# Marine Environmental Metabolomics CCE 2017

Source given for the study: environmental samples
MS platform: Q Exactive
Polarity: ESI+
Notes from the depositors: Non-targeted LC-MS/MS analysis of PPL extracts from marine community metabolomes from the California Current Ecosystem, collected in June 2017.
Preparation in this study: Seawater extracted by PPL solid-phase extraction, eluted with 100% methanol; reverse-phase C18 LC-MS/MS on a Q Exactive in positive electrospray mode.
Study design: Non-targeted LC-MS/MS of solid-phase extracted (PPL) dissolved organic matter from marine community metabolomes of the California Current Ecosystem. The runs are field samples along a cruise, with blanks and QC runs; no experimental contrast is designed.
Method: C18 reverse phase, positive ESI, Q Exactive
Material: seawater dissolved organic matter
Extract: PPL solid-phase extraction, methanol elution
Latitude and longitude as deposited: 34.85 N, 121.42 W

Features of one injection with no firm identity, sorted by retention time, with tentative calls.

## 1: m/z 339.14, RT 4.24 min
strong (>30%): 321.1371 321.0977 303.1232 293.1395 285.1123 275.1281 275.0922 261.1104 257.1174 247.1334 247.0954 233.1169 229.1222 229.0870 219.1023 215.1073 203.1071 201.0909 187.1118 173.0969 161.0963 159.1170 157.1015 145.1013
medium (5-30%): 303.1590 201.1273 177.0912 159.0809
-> Probably not a sample metabolite as such: calcium adduct ion, CaC17H28O2Cl+.

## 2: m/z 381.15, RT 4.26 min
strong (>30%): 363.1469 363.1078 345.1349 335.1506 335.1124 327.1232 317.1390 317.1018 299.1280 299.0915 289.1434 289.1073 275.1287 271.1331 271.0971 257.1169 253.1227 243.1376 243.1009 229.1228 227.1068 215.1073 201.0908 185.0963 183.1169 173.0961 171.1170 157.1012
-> Probably not a sample metabolite as such: calcium adduct ion, CaC14H31NO6S+.

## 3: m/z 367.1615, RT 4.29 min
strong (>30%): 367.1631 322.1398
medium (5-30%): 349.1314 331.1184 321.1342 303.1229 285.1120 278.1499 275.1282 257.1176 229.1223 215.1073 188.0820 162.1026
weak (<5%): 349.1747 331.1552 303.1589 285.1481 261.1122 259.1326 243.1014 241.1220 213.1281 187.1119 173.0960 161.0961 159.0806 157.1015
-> Small ions: 162.1026 C9H12N3+.

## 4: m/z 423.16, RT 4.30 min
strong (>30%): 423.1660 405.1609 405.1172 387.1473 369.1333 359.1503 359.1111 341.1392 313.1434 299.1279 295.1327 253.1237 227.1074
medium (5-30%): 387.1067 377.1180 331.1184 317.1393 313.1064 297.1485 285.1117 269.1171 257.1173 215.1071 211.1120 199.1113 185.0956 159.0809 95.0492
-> Small ions: 95.0492 C6H7O+.

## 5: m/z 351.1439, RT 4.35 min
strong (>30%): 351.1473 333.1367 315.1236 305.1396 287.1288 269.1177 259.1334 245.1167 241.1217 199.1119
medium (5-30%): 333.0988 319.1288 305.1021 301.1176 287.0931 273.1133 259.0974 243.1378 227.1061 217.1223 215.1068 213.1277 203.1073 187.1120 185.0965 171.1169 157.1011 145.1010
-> Small ions: 171.1169 C13H15+.

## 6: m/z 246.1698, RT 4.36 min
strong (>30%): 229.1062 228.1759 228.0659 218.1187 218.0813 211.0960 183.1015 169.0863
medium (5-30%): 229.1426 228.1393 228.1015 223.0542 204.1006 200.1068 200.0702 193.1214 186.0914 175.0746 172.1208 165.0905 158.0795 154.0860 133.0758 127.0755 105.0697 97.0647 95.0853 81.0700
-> Small ions: 133.0758 C8H9N2+, 127.0755 C7H11O2+, 97.0647 C6H9O+, 95.0853 C7H11+, 81.0700 C6H9+.

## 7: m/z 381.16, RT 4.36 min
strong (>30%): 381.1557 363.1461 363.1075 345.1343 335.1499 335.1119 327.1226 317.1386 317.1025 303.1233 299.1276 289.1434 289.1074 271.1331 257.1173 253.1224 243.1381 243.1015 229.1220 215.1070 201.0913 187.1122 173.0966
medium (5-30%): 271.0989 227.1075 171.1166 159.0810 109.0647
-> Probably not a sample metabolite as such: calcium adduct ion, CaC13H31N3O5S+.

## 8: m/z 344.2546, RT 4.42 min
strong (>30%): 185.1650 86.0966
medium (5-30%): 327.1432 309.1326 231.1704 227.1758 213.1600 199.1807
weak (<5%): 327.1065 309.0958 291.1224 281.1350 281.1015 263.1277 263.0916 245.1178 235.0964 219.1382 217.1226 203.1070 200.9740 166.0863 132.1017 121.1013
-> Small ions: 86.0966 C5H12N+. Often a marker: 86.0966 (leucine or isoleucine immonium); isomers are possible.

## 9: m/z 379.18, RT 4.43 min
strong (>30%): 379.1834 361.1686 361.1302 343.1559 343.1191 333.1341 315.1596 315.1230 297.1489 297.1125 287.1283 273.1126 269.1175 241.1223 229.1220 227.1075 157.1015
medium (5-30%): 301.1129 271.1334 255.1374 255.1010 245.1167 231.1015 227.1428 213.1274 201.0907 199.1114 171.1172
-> Small ions: 171.1172 C13H15+.

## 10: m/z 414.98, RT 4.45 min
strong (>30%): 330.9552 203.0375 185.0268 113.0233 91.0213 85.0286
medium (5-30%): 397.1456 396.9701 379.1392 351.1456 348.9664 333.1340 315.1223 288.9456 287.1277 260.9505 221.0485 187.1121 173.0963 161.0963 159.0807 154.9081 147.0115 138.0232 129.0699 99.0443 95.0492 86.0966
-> Small ions: 129.0699 C10H9+, 113.0233 C5H5O3+, 99.0443 C5H7O2+, 95.0492 C6H7O+, 86.0966 C5H12N+, 85.0286 C4H5O2+. Often a marker: 86.0966 (leucine or isoleucine immonium); isomers are possible.

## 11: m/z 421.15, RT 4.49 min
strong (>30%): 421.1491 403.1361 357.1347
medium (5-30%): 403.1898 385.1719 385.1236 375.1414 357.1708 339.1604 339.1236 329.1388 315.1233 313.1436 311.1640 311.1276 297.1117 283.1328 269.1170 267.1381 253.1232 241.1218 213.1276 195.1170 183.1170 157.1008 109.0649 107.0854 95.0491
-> Small ions: 109.0649 C7H9O+, 107.0854 C8H11+, 95.0491 C6H7O+.

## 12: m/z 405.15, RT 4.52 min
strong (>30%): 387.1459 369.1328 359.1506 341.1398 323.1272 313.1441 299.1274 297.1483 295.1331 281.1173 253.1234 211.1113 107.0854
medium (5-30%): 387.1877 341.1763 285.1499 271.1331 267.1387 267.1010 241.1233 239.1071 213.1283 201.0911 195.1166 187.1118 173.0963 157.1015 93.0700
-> Small ions: 107.0854 C8H11+, 93.0700 C7H9+.

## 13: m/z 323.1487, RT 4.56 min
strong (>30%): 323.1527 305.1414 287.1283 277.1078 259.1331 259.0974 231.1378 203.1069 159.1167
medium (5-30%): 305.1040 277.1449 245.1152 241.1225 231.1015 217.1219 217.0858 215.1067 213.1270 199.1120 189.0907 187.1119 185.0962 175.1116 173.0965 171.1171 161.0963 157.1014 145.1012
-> Small ions: 171.1171 C13H15+, 159.1167 C12H15+.

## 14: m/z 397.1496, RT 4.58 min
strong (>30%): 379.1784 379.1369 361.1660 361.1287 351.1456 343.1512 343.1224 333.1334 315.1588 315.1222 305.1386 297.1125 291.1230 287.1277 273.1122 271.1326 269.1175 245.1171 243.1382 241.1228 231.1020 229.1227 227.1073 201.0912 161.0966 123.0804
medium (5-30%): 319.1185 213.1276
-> Small ions: 123.0804 C8H11O+.

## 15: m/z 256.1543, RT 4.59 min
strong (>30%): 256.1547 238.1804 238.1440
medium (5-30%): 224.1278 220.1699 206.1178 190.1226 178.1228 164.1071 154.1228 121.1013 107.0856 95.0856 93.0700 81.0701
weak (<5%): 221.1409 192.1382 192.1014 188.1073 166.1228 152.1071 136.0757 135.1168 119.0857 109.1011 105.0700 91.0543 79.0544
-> Small ions: 164.1071 C10H14NO+, 154.1228 C9H16NO+, 121.1013 C9H13+, 107.0856 C8H11+, 95.0856 C7H11+, 93.0700 C7H9+, 81.0701 C6H9+.

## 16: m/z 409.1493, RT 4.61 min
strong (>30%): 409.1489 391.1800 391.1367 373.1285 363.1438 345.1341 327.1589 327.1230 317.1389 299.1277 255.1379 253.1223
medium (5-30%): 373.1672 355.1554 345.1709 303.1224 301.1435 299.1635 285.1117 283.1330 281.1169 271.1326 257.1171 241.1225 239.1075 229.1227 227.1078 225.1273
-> Not annotated.

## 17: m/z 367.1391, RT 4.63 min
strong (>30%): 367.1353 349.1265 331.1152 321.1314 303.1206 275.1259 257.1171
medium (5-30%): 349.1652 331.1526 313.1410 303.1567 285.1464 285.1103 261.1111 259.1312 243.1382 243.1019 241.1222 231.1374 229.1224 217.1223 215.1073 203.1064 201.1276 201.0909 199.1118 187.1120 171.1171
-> Small ions: 171.1171 C13H15+.

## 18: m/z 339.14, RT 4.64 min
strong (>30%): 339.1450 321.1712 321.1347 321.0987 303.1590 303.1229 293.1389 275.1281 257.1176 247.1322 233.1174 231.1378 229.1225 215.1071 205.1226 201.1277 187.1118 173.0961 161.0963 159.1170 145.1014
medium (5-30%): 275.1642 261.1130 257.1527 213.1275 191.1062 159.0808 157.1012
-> Probably not a sample metabolite as such: calcium adduct ion, CaC17H28O2Cl+.

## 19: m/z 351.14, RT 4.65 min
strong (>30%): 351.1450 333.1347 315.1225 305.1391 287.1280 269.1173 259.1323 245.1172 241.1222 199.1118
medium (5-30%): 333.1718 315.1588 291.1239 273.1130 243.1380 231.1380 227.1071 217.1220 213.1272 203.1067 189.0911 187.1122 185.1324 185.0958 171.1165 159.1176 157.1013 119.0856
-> Probably not a sample metabolite as such: calcium adduct ion, CaC18H28O2Cl+.
